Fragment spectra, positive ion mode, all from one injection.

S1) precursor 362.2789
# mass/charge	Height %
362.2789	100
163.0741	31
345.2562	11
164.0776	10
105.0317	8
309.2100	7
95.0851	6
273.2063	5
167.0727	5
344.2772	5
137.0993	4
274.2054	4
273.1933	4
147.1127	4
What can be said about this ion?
Fragments with one fitting formula: 147.1127 C6H15N2O2+, 95.0851 C7H11+. No confident formula. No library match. Eluted at 195 s.

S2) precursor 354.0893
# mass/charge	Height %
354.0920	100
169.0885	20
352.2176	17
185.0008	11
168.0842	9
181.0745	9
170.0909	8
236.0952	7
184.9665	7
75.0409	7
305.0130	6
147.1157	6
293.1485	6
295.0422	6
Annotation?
Fragments with one fitting formula: 147.1157 C11H15+. No confident formula. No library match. Eluted at 254 s.

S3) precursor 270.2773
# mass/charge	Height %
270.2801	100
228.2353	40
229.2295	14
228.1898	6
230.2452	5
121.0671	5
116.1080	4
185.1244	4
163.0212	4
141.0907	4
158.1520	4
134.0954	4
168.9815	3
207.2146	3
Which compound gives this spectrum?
No confident formula. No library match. Eluted at 433 s.

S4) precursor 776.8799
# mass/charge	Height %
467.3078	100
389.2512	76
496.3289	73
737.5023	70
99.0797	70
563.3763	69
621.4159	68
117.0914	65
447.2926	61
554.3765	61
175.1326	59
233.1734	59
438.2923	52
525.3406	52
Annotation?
Fragments with one fitting formula: 117.0914 C6H13O2+. No confident formula. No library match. Eluted at 597 s.

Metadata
Source: Homo sapiens
Acquired on: maXis
Preparation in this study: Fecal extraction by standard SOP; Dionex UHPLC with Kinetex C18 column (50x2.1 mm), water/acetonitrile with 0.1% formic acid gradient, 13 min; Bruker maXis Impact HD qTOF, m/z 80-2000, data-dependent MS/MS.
Material: feces
Title: Danone fermentation study
